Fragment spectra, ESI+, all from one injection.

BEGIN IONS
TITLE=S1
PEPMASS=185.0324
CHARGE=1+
58.0656 3
60.0813 18 C3H10N+
70.0655 31 C4H8N+
84.0810 36
84.9597 3
85.0648 4
86.0966 100
87.0999 4
108.0114 3
111.1165 3
125.0001 60 C4H6KO2+ loss of CH4N2O
125.0210 26
126.0222 35
127.1229 7
128.0709 3
138.0811 5
162.0241 4
166.0479 7
167.0222 26 C5H8KN2O2+ loss of H2O
185.0323 14 C5H10KN2O3+ precursor
END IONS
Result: Composition C5H10KN2O3+; not identified further. This ion alone may not settle the call. Confidence 0.90. tR 17 s.

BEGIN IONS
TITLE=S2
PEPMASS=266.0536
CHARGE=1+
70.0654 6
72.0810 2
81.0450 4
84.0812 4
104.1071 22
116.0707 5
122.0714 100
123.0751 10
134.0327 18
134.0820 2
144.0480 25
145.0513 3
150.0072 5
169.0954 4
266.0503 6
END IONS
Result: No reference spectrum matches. No confident formula. Small ions: 122.0714 C6H8N3+, 70.0654 C4H8N+. tR 18 s.

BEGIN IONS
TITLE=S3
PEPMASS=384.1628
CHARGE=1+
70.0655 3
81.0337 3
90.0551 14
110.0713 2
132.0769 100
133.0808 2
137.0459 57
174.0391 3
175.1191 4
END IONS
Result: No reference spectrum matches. No confident formula. Small ions: 137.0459 C5H5N4O+, 90.0551 C3H8NO2+. tR 23 s.

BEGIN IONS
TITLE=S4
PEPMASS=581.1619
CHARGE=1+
70.0655 5 C4H8N+
81.0337 25 C5H5O+
84.0809 2
129.1021 2
136.0619 100 C5H6N5+
137.0666 2
152.0569 23 C5H6N5O+
216.0884 9 C10H10N5O+
332.0753 16
END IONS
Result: [M+H]+ of C20H25N10O9P; a weak lead is Nc1nc2c(ncn2C2CC(OP(=O)(O)OCC3OC(n4cnc5c(N)ncnc54)CC3O)C(CO)O2)c(=O)[nH]1 or something close to it. Confidence 0.52. tR 27 s.
Structure candidates for C20H25N10O9P [M+H]+, most likely first: Nc1nc2c(ncn2C2CC(OP(=O)(O)OCC3OC(n4cnc5c(N)ncnc54)CC3O)C(CO)O2)c(=O)[nH]1 (23%) | Nc1nc2c(ncn2C2CC(O)C(COP(=O)(O)OC3CC(n4cnc5c(N)ncnc54)OC3CO)O2)c(=O)[nH]1 (21%) | Nc1nc2c(ncn2C2CC(O)C(COP(=O)(O)OCC3OC(n4cnc5c(N)ncnc54)CC3O)O2)c(=O)[nH]1 (6%) | not listed (50%)

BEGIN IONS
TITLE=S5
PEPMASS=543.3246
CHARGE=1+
70.0655 100 C4H8N+
71.0690 3
72.0812 14 C4H10N+
84.0446 9 C4H6NO+
84.0812 21 C5H10N+
86.0966 74 C5H12N+
101.0710 3
102.0551 10 C4H8NO2+
110.0713 9 C5H8N3+
112.0869 4 C5H10N3+
115.0866 13 C5H11N2O+
116.0708 5 C5H10NO2+
129.1024 31 C6H13N2O+
131.0819 10 C5H11N2O2+
140.0818 13 C6H10N3O+
147.1129 5 C6H15N2O2+
155.0821 4
158.0928 13 C6H12N3O2+
159.0767 17 C6H11N2O3+
169.1342 3
175.1194 13 C6H15N4O2+
181.0976 3
208.1086 3
212.1396 3
244.1660 4
255.1450 43
272.1716 5 C11H22N5O3+
543.3262 92 C23H43N8O7+ precursor
END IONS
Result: Composition C23H43N8O7+; not identified further. A better scan would help confirm this. Confidence 0.94. tR 39 s.

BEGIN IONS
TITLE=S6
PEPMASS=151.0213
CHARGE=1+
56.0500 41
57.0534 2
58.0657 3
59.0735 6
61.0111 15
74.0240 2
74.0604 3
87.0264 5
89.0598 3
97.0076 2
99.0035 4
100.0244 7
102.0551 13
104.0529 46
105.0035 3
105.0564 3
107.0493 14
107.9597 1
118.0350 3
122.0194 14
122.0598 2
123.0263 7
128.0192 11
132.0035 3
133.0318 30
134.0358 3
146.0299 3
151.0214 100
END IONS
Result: Best ion formula, uncertain: C8H7OS+. May be an in-source fragment. tR 46 s.

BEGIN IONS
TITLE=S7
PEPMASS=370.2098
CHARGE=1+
56.0500 3
70.0655 100 C4H8N+
72.0812 25 C4H10N+
74.0604 12 C3H8NO+
84.0446 13 C4H6NO+
84.0811 36 C5H10N+
85.0842 3
86.0966 52 C5H12N+
88.0393 3
102.0554 3
110.0713 20 C5H8N3+
116.0710 3
120.0808 9 C8H10N+
127.0867 14 C6H11N2O+
129.1025 31 C6H13N2O+
130.0865 11 C6H12NO2+
136.0755 10 C8H10NO+
141.1026 11 C7H13N2O+
147.1131 5 C6H15N2O2+
155.0821 9 C7H11N2O2+
157.1342 8 C8H17N2O+
169.0977 16 C8H13N2O2+
169.1327 3
173.0919 3
175.1197 8 C6H15N4O2+
183.1500 3
215.1397 4
253.0935 5 C10H13N4O4+
END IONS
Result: Best ion formula, uncertain: C16H28N5O5+. This ion alone may not settle the call. Confidence 0.67. tR 59 s.

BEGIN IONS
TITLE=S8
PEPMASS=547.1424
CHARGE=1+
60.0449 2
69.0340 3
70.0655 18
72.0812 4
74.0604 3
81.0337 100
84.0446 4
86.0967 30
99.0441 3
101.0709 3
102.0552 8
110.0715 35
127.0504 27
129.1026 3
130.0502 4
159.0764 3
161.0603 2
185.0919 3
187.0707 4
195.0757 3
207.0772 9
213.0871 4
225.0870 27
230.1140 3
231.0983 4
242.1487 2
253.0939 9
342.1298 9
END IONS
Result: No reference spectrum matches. No confident formula. Small ions: 127.0504 C5H7N2O2+, 110.0715 C5H8N3+, 102.0552 C4H8NO2+, 86.0967 C5H12N+, 81.0337 C5H5O+, 70.0655 C4H8N+. tR 59 s.

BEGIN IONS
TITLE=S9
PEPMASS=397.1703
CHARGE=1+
60.0448 3
70.0655 38 C4H8N+
72.0811 19 C4H10N+
74.0603 3
84.0445 10 C4H6NO+
84.0810 13 C5H10N+
86.0967 19 C5H12N+
98.0600 3
110.0716 10 C5H8N3+
120.0807 8 C8H10N+
129.1026 13 C6H13N2O+
130.0863 6 C6H12NO2+
136.0757 8 C8H10NO+
169.0974 2
182.0812 2
187.1081 10 C8H15N2O3+
187.1444 5 C9H19N2O2+
195.0746 2
223.0695 2
241.0793 8 C8H14N2NaO5+
268.0898 3
280.0900 8 C10H15N3NaO5+
298.1009 100 C10H17N3NaO6+ loss of C5H9NO
299.1026 3
317.1017 5
397.1694 95 C15H26N4NaO7+ precursor
END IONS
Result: Best ion formula, uncertain: C15H26N4NaO7+. This ion alone may not settle the call. Confidence 0.70. tR 68 s.

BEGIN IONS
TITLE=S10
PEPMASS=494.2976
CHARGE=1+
55.0064 6
55.0550 7 C4H7+
59.8899 5
60.0450 7 C2H6NO+
70.0656 86 C4H8N+
72.0812 100 C4H10N+
74.0604 9 C3H8NO+
84.0447 25 C4H6NO+
84.0810 51 C5H10N+
86.0966 24 C5H12N+
101.0714 11 C4H9N2O+
110.0716 9 C5H8N3+
120.0810 53 C8H10N+
129.1024 89 C6H13N2O+
130.0867 44 C6H12NO2+
147.1133 79 C6H15N2O2+
150.0574 9
159.1131 9 C7H15N2O2+
161.0568 7 C5H9N2O4+
173.1283 10 C8H17N2O2+
176.1068 47 C11H14NO+
221.1288 29 C12H17N2O2+
231.1134 57 C13H15N2O2+
246.1813 32 C11H24N3O3+
249.1250 30
330.1815 9 C18H24N3O3+
357.2100 7
494.2974 81 C24H40N5O6+ precursor
END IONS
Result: Best ion formula, uncertain: C24H40N5O6+. Confidence 0.59. tR 69 s.

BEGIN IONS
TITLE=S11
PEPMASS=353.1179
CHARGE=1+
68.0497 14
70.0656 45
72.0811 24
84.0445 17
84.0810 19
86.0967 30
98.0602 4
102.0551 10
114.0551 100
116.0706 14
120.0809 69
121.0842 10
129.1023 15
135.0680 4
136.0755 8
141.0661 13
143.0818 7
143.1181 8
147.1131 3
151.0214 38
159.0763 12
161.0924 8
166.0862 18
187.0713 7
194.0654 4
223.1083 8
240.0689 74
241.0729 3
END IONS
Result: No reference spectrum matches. No confident formula. Small ions: 161.0924 C6H13N2O3+, 159.0763 C6H11N2O3+, 143.1181 C7H15N2O+, 143.0818 C6H11N2O2+, 141.0661 C6H9N2O2+, 129.1023 C6H13N2O+, 120.0809 C8H10N+, 116.0706 C5H10NO2+, 114.0551 C5H8NO2+, 102.0551 C4H8NO2+, 86.0967 C5H12N+, 84.0810 C5H10N+, 84.0445 C4H6NO+, 72.0811 C4H10N+, 70.0656 C4H8N+, 68.0497 C4H6N+. tR 72 s.

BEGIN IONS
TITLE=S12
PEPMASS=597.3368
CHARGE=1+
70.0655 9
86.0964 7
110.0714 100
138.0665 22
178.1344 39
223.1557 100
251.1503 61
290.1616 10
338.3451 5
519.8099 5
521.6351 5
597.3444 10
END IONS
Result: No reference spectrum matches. No confident formula. Small ions: 138.0665 C6H8N3O+, 110.0714 C5H8N3+, 86.0964 C5H12N+, 70.0655 C4H8N+. tR 91 s.

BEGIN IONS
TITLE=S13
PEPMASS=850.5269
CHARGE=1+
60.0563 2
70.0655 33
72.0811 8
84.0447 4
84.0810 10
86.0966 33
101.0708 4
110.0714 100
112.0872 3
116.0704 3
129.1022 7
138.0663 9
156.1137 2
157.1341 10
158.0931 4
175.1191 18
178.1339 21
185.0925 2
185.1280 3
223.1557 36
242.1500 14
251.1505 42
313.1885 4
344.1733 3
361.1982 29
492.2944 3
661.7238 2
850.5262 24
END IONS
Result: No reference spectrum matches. No confident formula. Small ions: 157.1341 C8H17N2O+, 138.0663 C6H8N3O+, 129.1022 C6H13N2O+, 110.0714 C5H8N3+, 86.0966 C5H12N+, 84.0810 C5H10N+, 72.0811 C4H10N+, 70.0655 C4H8N+. tR 157 s.

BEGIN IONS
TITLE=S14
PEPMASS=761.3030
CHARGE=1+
70.0655 100 C4H8N+
72.0811 34 C4H10N+
84.0446 18 C4H6NO+
84.0809 21 C5H10N+
86.0966 56 C5H12N+
101.0710 8 C4H9N2O+
102.0550 7 C4H8NO2+
110.0714 10 C5H8N3+
120.0808 26 C8H10N+
129.1023 30 C6H13N2O+
136.0757 9 C8H10NO+
157.0976 12 C7H13N2O2+
185.0920 9 C8H13N2O3+
201.1233 9 C9H17N2O3+
225.1028 9 C14H13N2O+
227.1181 10 C14H15N2O+
239.1188 4 C15H15N2O+
241.1340 7 C15H17N2O+
267.1133 20 C16H15N2O2+
282.1125 12 C17H16NO3+
285.1234 58 C16H17N2O3+
286.1291 8
287.1394 22 C16H19N2O3+
299.1385 93 C17H19N2O3+
300.1433 11
568.2455 24 C33H34N3O6+
569.2459 4
585.2685 23
END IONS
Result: [M+H]+ of C39H44N4O12; a weak lead is C=CC1=C(C)C(=CC2=NC(Cc3[nH]c(C=C4NC(=O)C(C)=C4C=C)c(C)c3CCC(=O)OC3OC(C(=O)O)C(O)C(O)C3O)C(CCC(=O)O)=C2C)NC1=O or something close to it. Confidence 0.50. tR 200 s.
Structure candidates for C39H44N4O12 [M+H]+, most likely first: C=CC1=C(C)C(=CC2=NC(Cc3[nH]c(C=C4NC(=O)C(C)=C4C=C)c(C)c3CCC(=O)OC3OC(C(=O)O)C(O)C(O)C3O)C(CCC(=O)O)=C2C)NC1=O (24%) | Bilirubin glucuronide, C=CC1=C(C)C(=Cc2[nH]c(Cc3[nH]c(C=C4NC(=O)C(C)=C4C=C)c(C)c3CCC(=O)O)c(CCC(=O)OC3OC(C(=O)O)C(O)C(O)C3O)c2C)NC1=O (21%) | C=CC1=C(C)C(=Cc2[nH]c(Cc3[nH]c(C=C4NC(=O)C(C)=C4C=C)c(C)c3CCC(=O)OC3C(O)C(O)OC(C(=O)O)C3O)c(CCC(=O)O)c2C)NC1=O (4%) | C=CC1=C(C)C(=Cc2[nH]c(Cc3[nH]c(C=C4NC(=O)C(C)=C4C=C)c(C)c3CCC(=O)O)c(CCC(=O)OC3C(O)C(O)OC(C(=O)O)C3O)c2C)NC1=O (4%) | not listed (47%)

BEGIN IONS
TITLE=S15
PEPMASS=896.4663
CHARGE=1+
70.0655 100 C4H8N+
72.0811 24 C4H10N+
84.0445 6 C4H6NO+
84.0811 3
86.0966 31 C5H12N+
116.0708 8 C5H10NO2+
120.0808 4
129.0658 3
129.1025 3
136.0758 76 C8H10NO+
169.1338 2
197.1286 8 C10H17N2O2+
215.1394 36 C10H19N2O3+
225.1236 2
231.1706 13 C11H23N2O3+
233.1289 90 C13H17N2O2+
235.1452 11 C13H19N2O2+
243.1335 16 C11H19N2O4+
259.1441 6 C15H19N2O2+
261.1235 91 C14H17N2O3+
262.1267 4
263.1394 3
264.0635 2
360.1923 29
424.1848 3
491.2867 37
492.2896 6
654.3469 3
END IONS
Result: Best ion formula, uncertain: C47H62N9O9+. Confidence 0.52. tR 219 s.

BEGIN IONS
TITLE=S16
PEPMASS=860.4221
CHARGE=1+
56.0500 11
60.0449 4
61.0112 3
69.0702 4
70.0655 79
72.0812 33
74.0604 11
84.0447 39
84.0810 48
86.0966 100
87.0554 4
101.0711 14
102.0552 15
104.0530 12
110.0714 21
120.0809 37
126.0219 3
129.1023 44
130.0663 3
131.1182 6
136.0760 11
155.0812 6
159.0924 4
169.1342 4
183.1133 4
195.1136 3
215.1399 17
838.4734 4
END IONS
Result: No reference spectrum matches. No confident formula. Small ions: 136.0760 C8H10NO+, 131.1182 C6H15N2O+, 129.1023 C6H13N2O+, 120.0809 C8H10N+, 110.0714 C5H8N3+, 102.0552 C4H8NO2+, 101.0711 C4H9N2O+, 86.0966 C5H12N+, 84.0810 C5H10N+, 84.0447 C4H6NO+, 74.0604 C3H8NO+, 72.0812 C4H10N+, 70.0655 C4H8N+, 56.0500 C3H6N+. tR 238 s.

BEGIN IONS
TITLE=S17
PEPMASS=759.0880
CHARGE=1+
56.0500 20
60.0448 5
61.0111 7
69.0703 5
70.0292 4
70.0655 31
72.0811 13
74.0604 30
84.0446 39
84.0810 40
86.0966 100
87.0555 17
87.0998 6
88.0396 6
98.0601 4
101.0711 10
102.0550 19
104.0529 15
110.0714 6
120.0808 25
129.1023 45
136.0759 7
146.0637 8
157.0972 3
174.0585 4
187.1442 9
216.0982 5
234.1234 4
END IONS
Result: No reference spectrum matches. No confident formula. Small ions: 136.0759 C8H10NO+, 129.1023 C6H13N2O+, 120.0808 C8H10N+, 110.0714 C5H8N3+, 102.0550 C4H8NO2+, 101.0711 C4H9N2O+, 88.0396 C3H6NO2+, 87.0555 C3H7N2O+, 86.0966 C5H12N+, 84.0810 C5H10N+, 84.0446 C4H6NO+, 74.0604 C3H8NO+, 72.0811 C4H10N+, 70.0655 C4H8N+, 69.0703 C5H9+, 56.0500 C3H6N+. tR 243 s.

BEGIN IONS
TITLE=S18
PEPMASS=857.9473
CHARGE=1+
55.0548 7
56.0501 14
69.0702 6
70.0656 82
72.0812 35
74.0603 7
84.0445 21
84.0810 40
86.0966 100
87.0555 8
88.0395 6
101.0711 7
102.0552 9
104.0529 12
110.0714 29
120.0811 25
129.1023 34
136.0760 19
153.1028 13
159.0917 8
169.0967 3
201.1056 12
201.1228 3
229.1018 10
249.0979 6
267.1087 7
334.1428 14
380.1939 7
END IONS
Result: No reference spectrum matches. No confident formula. Small ions: 159.0917 C10H11N2+, 153.1028 C8H13N2O+, 136.0760 C8H10NO+, 129.1023 C6H13N2O+, 120.0811 C8H10N+, 110.0714 C5H8N3+, 102.0552 C4H8NO2+, 101.0711 C4H9N2O+, 88.0395 C3H6NO2+, 87.0555 C3H7N2O+, 86.0966 C5H12N+, 84.0810 C5H10N+, 84.0445 C4H6NO+, 74.0603 C3H8NO+, 72.0812 C4H10N+, 70.0656 C4H8N+, 69.0702 C5H9+, 56.0501 C3H6N+, 55.0548 C4H7+. tR 264 s.

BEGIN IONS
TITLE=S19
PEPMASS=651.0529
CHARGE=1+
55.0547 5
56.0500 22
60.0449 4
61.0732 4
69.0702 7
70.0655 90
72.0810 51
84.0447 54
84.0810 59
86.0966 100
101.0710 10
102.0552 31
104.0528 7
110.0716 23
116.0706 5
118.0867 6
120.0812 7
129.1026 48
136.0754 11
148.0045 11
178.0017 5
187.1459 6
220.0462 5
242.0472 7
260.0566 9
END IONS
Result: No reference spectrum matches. No confident formula. Small ions: 129.1026 C6H13N2O+, 120.0812 C8H10N+, 118.0867 C5H12NO2+, 116.0706 C5H10NO2+, 110.0716 C5H8N3+, 102.0552 C4H8NO2+, 101.0710 C4H9N2O+, 86.0966 C5H12N+, 84.0810 C5H10N+, 84.0447 C4H6NO+, 72.0810 C4H10N+, 70.0655 C4H8N+, 69.0702 C5H9+, 56.0500 C3H6N+. tR 267 s.
